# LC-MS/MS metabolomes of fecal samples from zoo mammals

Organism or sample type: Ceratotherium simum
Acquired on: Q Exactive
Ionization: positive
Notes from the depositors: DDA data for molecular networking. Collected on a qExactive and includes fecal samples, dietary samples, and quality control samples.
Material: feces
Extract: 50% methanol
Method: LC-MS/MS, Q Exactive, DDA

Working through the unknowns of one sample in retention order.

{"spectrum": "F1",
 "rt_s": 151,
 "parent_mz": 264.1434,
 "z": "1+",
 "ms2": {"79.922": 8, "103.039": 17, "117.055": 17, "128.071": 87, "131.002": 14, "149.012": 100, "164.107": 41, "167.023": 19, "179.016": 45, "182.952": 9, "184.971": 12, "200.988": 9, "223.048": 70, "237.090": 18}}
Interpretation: Ion formula probably C11H22NO6+. Another ion of the same compound would help confirm this.

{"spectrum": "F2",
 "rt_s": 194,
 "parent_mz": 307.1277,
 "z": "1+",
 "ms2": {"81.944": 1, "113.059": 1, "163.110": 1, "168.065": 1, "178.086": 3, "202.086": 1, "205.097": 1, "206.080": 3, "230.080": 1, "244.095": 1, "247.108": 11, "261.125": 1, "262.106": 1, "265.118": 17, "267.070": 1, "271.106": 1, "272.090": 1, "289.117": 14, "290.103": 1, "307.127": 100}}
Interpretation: C15H19N2O5+; most likely C15H18N2O5 as [M+H]+. No structure assigned.
Peak assignments: m/z 113.059 C6H9O2+; m/z 178.086 C10H12NO2+; m/z 202.086 C12H12NO2+; m/z 205.097 C11H13N2O2+; m/z 247.108 C13H15N2O3+; m/z 262.106 C14H16NO4+; m/z 265.118 C13H17N2O4+; m/z 307.127 precursor

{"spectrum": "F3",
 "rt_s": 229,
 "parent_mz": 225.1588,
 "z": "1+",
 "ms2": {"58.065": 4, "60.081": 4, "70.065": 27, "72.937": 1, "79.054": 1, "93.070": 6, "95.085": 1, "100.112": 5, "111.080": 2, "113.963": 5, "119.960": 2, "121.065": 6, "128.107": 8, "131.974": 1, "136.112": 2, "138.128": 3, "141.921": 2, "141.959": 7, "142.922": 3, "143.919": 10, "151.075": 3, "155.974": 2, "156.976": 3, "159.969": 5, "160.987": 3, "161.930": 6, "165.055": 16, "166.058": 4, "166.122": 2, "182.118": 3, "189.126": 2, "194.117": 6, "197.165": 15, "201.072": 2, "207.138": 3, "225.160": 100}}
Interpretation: Ion formula probably C12H21N2O2+. Another ion of the same compound would help confirm this.
Peak assignments: m/z 58.065 C3H8N+; m/z 60.081 C3H10N+; m/z 70.065 C4H8N+; m/z 79.054 C6H7+; m/z 93.070 C7H9+; m/z 95.085 C7H11+; m/z 100.112 C6H14N+; m/z 111.080 C7H11O+; m/z 121.065 C8H9O+; m/z 128.107 C7H14NO+; m/z 136.112 C9H14N+; m/z 138.128 C9H16N+; m/z 151.075 C9H11O2+; m/z 166.122 C10H16NO+; m/z 182.118 C10H16NO2+; m/z 194.117 C11H16NO2+; m/z 197.165 C11H21N2O+; m/z 225.160 precursor

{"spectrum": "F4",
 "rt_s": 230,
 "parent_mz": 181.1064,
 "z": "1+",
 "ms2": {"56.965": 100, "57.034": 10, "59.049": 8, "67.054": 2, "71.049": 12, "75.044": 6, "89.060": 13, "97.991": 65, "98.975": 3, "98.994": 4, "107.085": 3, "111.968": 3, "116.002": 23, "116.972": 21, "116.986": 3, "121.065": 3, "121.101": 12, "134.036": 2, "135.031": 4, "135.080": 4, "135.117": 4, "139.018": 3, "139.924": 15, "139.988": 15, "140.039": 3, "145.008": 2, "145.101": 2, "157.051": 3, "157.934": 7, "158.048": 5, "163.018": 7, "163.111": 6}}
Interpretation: C7H17O5+; most likely C7H16O5 as [M+H]+. No structure assigned. Much of the strong signal is not assigned to this ion.

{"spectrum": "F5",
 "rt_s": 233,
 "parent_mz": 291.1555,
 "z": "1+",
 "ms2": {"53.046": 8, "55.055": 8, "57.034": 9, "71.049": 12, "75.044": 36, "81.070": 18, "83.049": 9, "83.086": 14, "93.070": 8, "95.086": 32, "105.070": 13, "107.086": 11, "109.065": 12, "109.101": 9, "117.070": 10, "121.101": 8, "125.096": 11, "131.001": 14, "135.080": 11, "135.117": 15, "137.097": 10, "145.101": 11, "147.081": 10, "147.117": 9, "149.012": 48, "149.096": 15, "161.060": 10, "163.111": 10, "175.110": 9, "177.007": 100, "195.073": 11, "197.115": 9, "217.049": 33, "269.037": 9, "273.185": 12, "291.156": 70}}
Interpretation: Ion formula probably C15H24NaO4+. Another ion of the same compound would help confirm this.
Peak assignments: m/z 55.055 C4H7+; m/z 57.034 C3H5O+; m/z 71.049 C4H7O+; m/z 75.044 C3H7O2+; m/z 81.070 C6H9+; m/z 83.049 C5H7O+; m/z 83.086 C6H11+; m/z 93.070 C7H9+; m/z 95.086 C7H11+; m/z 105.070 C8H9+; m/z 107.086 C8H11+; m/z 109.065 C7H9O+; m/z 109.101 C8H13+; m/z 117.070 C9H9+; m/z 121.101 C9H13+; m/z 125.096 C8H13O+; m/z 135.080 C9H11O+; m/z 135.117 C10H15+; m/z 137.097 C9H13O+; m/z 145.101 C11H13+; m/z 147.081 C10H11O+; m/z 147.117 C11H15+; m/z 149.096 C10H13O+; m/z 163.111 C11H15O+; m/z 197.115 C9H18NaO3+; m/z 291.156 precursor

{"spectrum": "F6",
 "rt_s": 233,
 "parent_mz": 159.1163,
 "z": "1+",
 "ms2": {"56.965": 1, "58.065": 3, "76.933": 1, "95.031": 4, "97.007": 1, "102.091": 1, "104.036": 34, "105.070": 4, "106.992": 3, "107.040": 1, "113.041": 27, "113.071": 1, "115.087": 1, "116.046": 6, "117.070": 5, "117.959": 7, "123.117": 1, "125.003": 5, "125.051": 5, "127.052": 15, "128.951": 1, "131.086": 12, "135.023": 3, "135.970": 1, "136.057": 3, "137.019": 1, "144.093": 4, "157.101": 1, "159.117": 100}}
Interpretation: Ion formula probably C12H15+. May be an in-source fragment.

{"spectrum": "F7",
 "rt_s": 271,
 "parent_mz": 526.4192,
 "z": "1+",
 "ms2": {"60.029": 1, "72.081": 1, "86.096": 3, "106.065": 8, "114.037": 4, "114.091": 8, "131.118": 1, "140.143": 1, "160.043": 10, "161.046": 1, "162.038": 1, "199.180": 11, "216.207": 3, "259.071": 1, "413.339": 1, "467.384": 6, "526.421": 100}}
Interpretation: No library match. No confident formula. By mass alone: 140.143 C9H18N+, 131.118 C6H15N2O+, 114.091 C6H12NO+, 106.065 C7H8N+, 86.096 C5H12N+, 72.081 C4H10N+. Often a marker: 86.096 (leucine or isoleucine immonium); isomers are possible.

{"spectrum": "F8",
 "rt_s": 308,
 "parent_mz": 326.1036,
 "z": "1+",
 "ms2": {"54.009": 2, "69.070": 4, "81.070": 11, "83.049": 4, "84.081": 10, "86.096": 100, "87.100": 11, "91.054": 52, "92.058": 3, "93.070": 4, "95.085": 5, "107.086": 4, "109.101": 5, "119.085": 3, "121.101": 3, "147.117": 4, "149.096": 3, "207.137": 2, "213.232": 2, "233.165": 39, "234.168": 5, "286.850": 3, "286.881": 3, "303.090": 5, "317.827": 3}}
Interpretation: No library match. No confident formula. By mass alone: 95.085 C7H11+, 91.054 C7H7+, 86.096 C5H12N+, 84.081 C5H10N+, 81.070 C6H9+. Often a marker: 91.054 (benzyl or tropylium), 86.096 (leucine or isoleucine immonium); isomers are possible.

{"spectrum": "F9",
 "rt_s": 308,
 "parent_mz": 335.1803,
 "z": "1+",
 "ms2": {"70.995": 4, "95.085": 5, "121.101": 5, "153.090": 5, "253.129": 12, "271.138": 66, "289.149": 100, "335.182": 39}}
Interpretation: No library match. No confident formula. By mass alone: 121.101 C9H13+, 95.085 C7H11+.

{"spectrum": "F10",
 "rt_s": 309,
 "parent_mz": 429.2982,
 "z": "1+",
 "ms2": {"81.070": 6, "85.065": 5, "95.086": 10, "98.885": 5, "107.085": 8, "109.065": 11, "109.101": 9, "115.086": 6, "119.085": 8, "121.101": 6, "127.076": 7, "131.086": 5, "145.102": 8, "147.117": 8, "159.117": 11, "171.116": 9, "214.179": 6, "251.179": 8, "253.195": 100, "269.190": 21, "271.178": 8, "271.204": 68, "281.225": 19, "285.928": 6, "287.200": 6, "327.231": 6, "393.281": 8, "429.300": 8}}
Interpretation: C27H41O4+; most likely C27H40O4 as [M+H]+. No structure assigned.
Structure candidates for C27H40O4 [M+H]+, most likely first: Neoruscogenin, C=C1CCC2(OC1)OC1CC3C4CC=C5CC(O)CC(O)C5(C)C4CCC3(C)C1C2C (0.08); CC1COC2(OC3CC4C5CC(O)C6CC=CCC6(C)C5CCC4(C)C3C2C)C(=O)C1 (0.06); C=C1COC2(OC3CC4C5CC=C6CC(O)CCC6(C)C5CCC4(C)C3C2C)C(O)C1 (in silico) (0.05); none of these (0.81)
Peak assignments: m/z 81.070 C6H9+; m/z 85.065 C5H9O+; m/z 95.086 C7H11+; m/z 107.085 C8H11+; m/z 109.065 C7H9O+; m/z 109.101 C8H13+; m/z 119.085 C9H11+; m/z 121.101 C9H13+; m/z 127.076 C7H11O2+; m/z 131.086 C10H11+; m/z 145.102 C11H13+; m/z 147.117 C11H15+; m/z 159.117 C12H15+; m/z 171.116 C13H15+; m/z 251.179 C19H23+; m/z 253.195 C19H25+; m/z 269.190 C19H25O+; m/z 287.200 C19H27O2+; m/z 327.231 C22H31O2+; m/z 429.300 precursor

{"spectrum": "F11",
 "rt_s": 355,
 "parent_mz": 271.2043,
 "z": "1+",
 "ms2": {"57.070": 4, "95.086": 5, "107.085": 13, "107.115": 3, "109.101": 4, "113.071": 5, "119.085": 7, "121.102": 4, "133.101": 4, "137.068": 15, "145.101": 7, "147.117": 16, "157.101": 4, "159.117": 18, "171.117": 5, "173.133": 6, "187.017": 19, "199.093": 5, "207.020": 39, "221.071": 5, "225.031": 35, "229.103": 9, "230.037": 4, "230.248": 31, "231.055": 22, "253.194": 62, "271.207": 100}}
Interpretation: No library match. No confident formula. Precursor loses H2O to 253.194. By mass alone: 173.133 C13H17+, 171.117 C13H15+, 159.117 C12H15+, 157.101 C12H13+, 147.117 C11H15+, 145.101 C11H13+, 133.101 C10H13+, 121.102 C9H13+, 119.085 C9H11+, 109.101 C8H13+, 107.085 C8H11+, 95.086 C7H11+, 57.070 C4H9+.

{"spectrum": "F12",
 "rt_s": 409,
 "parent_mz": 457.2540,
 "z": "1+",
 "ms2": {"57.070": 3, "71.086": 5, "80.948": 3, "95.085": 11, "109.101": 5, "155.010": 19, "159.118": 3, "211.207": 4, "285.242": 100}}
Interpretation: Tentatively the lipid LPG 14:0 (C20H41O9P, [M+H]+).
Peak assignments: m/z 71.086 C5H11+; m/z 95.085 C7H11+; m/z 109.101 C8H13+; m/z 155.010 C3H8O5P+; m/z 285.242 C17H33O3+

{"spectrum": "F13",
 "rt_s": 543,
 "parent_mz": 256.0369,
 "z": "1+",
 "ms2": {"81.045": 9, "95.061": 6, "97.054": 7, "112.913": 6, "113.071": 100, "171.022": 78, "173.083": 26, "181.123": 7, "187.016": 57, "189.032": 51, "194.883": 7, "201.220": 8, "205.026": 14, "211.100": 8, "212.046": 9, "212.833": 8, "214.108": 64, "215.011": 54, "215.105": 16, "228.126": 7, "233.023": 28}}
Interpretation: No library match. No confident formula. By mass alone: 113.071 C5H9N2O+.

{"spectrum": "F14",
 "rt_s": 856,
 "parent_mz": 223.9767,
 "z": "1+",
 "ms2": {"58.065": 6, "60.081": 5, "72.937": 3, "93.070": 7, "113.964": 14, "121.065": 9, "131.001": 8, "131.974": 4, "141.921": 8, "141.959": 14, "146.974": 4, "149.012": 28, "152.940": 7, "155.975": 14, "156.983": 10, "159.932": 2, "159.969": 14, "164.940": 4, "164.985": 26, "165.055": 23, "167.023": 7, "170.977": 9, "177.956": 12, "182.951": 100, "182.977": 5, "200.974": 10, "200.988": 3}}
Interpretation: Reads as inorganic or metal-containing ion.

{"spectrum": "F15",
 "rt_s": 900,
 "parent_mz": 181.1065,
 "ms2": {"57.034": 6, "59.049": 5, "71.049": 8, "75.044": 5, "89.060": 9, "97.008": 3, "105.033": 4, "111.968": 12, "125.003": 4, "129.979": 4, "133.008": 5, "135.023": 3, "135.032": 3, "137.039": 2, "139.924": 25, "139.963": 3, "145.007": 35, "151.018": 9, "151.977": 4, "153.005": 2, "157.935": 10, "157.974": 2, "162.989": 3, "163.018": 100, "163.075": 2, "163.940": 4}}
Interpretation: Ion formula probably C7H17O5+. The call may need more than this one scan. Much of the strong signal is not assigned to this ion.
